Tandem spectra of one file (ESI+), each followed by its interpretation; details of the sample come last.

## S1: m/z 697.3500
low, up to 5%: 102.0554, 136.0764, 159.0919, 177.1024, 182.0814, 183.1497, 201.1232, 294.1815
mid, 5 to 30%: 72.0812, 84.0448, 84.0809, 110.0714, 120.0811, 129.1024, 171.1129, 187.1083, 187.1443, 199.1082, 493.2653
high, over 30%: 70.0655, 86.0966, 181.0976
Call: Ion C28H50N8NaO11+, likely [M+Na]+ of C28H50N8O11; structure open. This ion alone may not settle the call. (p = 0.76). Observed at 199 s.
Annotated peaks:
- 70.0655: C4H8N+
- 72.0812: C4H10N+
- 84.0448: C4H6NO+
- 84.0809: C5H10N+
- 86.0966: C5H12N+
- 110.0714: C5H8N3+
- 120.0811: C8H10N+
- 171.1129: C8H15N2O2+
- 177.1024: C10H13N2O+
- 181.0976: C9H13N2O2+
- 183.1497: C10H19N2O+
- 187.1083: C8H15N2O3+
- 187.1443: C9H19N2O2+
- 199.1082: C9H15N2O3+
- 294.1815: C15H24N3O3+

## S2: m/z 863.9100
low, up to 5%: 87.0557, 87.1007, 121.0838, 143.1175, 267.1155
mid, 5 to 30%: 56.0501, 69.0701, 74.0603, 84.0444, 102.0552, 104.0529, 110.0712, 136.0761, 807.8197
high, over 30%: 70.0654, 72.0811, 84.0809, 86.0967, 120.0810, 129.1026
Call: Fragments with one fitting formula: 136.0761 C8H10NO+, 120.0810 C8H10N+, 110.0712 C5H8N3+, 102.0552 C4H8NO2+, 86.0967 C5H12N+, 84.0809 C5H10N+, 84.0444 C4H6NO+, 74.0603 C3H8NO+, 72.0811 C4H10N+, 70.0654 C4H8N+, 69.0701 C5H9+, 56.0501 C3H6N+. Commonly read as 120.0810 (phenylalanine immonium), 86.0967 (leucine or isoleucine immonium), 84.0809 (lysine or pipecolate immonium), though other structures fit. Observed at 266 s.

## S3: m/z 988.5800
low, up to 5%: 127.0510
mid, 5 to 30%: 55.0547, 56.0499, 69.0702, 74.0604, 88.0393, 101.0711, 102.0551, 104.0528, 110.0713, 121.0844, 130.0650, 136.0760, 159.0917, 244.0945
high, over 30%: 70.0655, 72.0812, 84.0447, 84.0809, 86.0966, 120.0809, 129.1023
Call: Fragments with one fitting formula: 159.0917 C10H11N2+, 136.0760 C8H10NO+, 130.0650 C9H8N+, 120.0809 C8H10N+, 110.0713 C5H8N3+, 102.0551 C4H8NO2+, 101.0711 C4H9N2O+, 88.0393 C3H6NO2+, 86.0966 C5H12N+, 84.0809 C5H10N+, 84.0447 C4H6NO+, 74.0604 C3H8NO+, 72.0812 C4H10N+, 70.0655 C4H8N+, 69.0702 C5H9+, 56.0499 C3H6N+, 55.0547 C4H7+. Commonly read as 136.0760 (tyrosine immonium), 120.0809 (phenylalanine immonium), 86.0966 (leucine or isoleucine immonium), though other structures fit. Observed at 300 s.

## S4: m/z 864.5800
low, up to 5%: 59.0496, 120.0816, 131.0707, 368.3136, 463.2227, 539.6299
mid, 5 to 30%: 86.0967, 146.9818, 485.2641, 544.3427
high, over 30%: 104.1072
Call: Fragments with one fitting formula: 104.1072 C5H14NO+, 86.0967 C5H12N+. Commonly read as 104.1072 (choline), 86.0967 (leucine or isoleucine immonium), though other structures fit. Observed at 380 s.

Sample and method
Organism: Mus musculus
MS platform: Q Exactive
Run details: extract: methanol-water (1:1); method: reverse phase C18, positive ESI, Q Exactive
Title: ABX 3D Mouse Plates 1-16
